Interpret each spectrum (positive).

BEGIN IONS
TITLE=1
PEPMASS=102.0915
87.0688 212
85.0288 999
84.0446 136
74.0970 608 C4H12N+
72.0816 145 C4H10N+
60.0452 246 C2H6NO+
59.0501 57 C3H7O+
58.0659 476 C3H8N+
57.0708 176 C4H9+
56.0502 71 C3H6N+
55.0551 79 C4H7+
END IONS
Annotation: The ion is C5H12NO+. Estimated probability 0.93. Observed at 1792 s. CE 30.

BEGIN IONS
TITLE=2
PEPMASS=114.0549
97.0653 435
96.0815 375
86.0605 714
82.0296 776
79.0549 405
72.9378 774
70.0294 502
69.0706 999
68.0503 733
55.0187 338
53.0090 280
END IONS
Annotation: Tentative composition C5H8NO2+. Possibly formed in the source. Observed at 1791 s. CE 30.

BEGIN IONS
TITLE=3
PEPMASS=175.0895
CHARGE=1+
175.0897 140 precursor
161.0087 38
130.0325 908 C5H8NOS+
117.9799 41
114.9571 32
88.0221 999 C3H6NS+
END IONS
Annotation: Likely formula C7H14N2OS ([M+H]+, ion C7H15N2OS+). Estimated probability 0.89. Observed at 1793 s. CE 30.
Candidates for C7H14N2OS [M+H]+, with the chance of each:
  36% N,N-dimethylmorpholine-4-carbothioamide, CN(C)C(=S)N1CCOCC1
  64% other

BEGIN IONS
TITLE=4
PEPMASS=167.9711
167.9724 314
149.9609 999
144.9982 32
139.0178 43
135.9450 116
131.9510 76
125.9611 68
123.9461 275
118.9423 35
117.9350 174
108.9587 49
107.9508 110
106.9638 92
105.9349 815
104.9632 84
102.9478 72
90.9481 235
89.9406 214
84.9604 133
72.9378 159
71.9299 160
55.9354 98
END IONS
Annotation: Reads as inorganic or metal-containing ion. Estimated probability 0.80. Observed at 1787 s. CE 30.

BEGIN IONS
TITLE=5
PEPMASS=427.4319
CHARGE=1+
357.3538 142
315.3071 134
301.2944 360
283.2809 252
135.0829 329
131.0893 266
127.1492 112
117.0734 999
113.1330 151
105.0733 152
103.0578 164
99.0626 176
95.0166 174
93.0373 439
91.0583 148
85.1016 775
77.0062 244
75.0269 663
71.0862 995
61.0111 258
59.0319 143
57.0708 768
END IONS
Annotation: Ranked ion formulas (unconfirmed): C28H59S+ (score 0.10, explains 54%). Fragments with one fitting formula: 113.1330 C8H17+, 85.1016 C6H13+, 71.0862 C5H11+. Observed at 1792 s. CE 30.

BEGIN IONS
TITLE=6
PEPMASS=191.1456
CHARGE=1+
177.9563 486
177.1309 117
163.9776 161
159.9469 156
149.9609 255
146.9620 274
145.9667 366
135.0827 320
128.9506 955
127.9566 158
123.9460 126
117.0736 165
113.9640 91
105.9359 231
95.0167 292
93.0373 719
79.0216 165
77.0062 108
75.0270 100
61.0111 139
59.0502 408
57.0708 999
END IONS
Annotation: Losses from the precursor: C4H8 to 135.0827. Observed at 1785 s. CE 30.

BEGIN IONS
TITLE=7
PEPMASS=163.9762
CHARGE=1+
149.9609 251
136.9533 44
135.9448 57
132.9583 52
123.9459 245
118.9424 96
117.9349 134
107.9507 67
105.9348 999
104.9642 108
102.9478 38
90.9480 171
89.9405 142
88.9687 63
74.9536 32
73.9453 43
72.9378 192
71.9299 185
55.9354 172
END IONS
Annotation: Reads as inorganic or metal-containing ion. Estimated probability 0.80. Observed at 1791 s. CE 30.

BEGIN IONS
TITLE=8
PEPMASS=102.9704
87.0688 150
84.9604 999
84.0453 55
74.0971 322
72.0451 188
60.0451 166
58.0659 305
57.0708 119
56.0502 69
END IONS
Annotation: Losses from the precursor: H2O to 84.9604. Observed at 1785 s. CE 30.

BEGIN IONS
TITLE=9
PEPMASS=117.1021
102.9706 53
99.0442 73
88.0761 297 C4H10NO+
84.9604 519
84.0453 132
72.0451 999 C3H6NO+
71.0498 80 C4H7O+
70.0662 508 C4H8N+
58.0659 86 C3H8N+
56.0502 124 C3H6N+
END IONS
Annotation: Likely formula C5H12N2O ([M+H]+, ion C5H13N2O+). Estimated probability 0.90. The spectrum may be mixed. Observed at 1783 s. CE 30.
Candidates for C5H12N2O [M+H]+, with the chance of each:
  56% Tetramethylurea, CN(C)C(=O)N(C)C
  44% other

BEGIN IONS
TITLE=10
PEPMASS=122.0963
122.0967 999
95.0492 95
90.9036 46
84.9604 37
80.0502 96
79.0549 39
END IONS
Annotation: Tentative composition C8H12N+. Observed at 1790 s. CE 30.

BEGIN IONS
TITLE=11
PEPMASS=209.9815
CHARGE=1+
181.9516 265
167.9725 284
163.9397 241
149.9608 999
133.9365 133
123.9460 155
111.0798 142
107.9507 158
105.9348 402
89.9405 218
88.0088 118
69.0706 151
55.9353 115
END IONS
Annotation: Reads as inorganic or metal-containing ion. Estimated probability 0.80. Observed at 1782 s. CE 30.

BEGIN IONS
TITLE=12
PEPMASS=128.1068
100.0759 331 C5H10NO+
83.0861 821 C6H11+
82.0656 999 C5H8N+
70.9596 269
55.9353 304
55.0551 242 C4H7+
END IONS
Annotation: Likely formula C7H13NO ([M+H]+, ion C7H14NO+). Estimated probability 0.88. Observed at 1788 s. CE 30.
Candidates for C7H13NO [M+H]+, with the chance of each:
  26% N-Cyclohexylformamide, O=CNC1CCCCC1
  4% Cyclohexanecarboxamide, NC(=O)C1CCCCC1
  70% other

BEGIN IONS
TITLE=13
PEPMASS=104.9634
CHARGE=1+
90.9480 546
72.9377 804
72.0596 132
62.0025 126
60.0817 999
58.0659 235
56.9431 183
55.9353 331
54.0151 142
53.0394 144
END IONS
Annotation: Reads as iron adduct ion (FeCH5O2+). Estimated probability 0.97. Observed at 1786 s. CE 30.

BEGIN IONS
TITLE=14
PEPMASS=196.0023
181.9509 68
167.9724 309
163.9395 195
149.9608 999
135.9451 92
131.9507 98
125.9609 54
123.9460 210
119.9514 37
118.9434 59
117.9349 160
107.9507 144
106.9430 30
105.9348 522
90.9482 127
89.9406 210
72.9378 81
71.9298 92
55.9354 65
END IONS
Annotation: Reads as inorganic or metal-containing ion. Estimated probability 0.80. Observed at 1784 s. CE 30.

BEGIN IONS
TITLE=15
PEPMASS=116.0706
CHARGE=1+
116.0707 665 precursor
102.9706 44
88.0762 934 C4H10NO+
84.9604 323
84.0453 467 C4H6NO+
72.0451 478 C3H6NO+
71.0498 133 C4H7O+
70.0661 999 C4H8N+
56.0502 249 C3H6N+
END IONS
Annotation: Likely formula C5H9NO2 ([M+H]+, ion C5H10NO2+). Estimated probability 0.77. Observed at 1785 s. CE 30.

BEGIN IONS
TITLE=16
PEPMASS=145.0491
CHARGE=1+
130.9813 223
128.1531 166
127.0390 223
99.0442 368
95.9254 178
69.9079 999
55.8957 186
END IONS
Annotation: The ion is C6H9O4+. Possibly formed in the source. Much of the strong signal is not assigned to this ion. Observed at 1793 s. CE 30.

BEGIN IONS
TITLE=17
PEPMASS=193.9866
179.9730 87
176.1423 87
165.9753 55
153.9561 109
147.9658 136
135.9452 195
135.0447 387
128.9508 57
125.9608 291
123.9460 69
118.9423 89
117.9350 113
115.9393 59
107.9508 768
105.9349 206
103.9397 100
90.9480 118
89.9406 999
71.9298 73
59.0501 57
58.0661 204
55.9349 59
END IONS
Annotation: Reads as inorganic or metal-containing ion. Estimated probability 0.80. Observed at 1792 s. CE 30.

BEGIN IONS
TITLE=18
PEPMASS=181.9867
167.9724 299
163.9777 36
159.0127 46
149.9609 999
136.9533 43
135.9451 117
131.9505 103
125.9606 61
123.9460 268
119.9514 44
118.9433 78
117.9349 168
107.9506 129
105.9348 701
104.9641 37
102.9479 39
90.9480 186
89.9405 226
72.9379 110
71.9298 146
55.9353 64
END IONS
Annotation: Reads as inorganic or metal-containing ion. Estimated probability 0.80. Observed at 1789 s. CE 30.

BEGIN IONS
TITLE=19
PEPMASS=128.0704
128.0705 999 precursor
100.0768 405 C5H10NO+
83.0861 521
82.0656 505 C5H8N+
78.9224 177
55.0551 163 C4H7+
END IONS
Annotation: Likely formula C6H9NO2 ([M+H]+, ion C6H10NO2+). Class: Carboxylic acids and derivatives. Estimated probability 0.71. Observed at 1791 s. CE 30.

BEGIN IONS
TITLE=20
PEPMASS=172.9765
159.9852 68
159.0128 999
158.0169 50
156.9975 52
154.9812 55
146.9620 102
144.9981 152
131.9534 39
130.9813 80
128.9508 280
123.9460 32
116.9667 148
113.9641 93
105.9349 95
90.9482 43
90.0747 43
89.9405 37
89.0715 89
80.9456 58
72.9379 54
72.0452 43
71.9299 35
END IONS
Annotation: Reads as inorganic or metal-containing ion. Estimated probability 0.80. Observed at 1791 s. CE 30.

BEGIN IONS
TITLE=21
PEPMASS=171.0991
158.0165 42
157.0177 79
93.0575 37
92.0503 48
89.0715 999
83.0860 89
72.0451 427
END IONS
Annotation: Tentative composition C12H12N+. The selected precursor is its M+1 isotope peak. Observed at 1789 s. CE 30.

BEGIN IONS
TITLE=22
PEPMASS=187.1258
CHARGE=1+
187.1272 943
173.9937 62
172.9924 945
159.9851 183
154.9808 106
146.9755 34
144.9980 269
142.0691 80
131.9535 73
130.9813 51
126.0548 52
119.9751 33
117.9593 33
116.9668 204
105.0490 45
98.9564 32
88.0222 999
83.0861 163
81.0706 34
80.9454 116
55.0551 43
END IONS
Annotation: Likely formula C9H18N2S ([M+H]+, ion C9H19N2S+). Observed at 1793 s. CE 30.

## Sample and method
Organism or sample type: Homo sapiens
MS platform: Agilent 6545 QTOF
Genotype: KDM2B knockdown (shKDM2B)
Extract: 80% methanol
Material: breast cancer cells
Strain: MDA-MB-231
This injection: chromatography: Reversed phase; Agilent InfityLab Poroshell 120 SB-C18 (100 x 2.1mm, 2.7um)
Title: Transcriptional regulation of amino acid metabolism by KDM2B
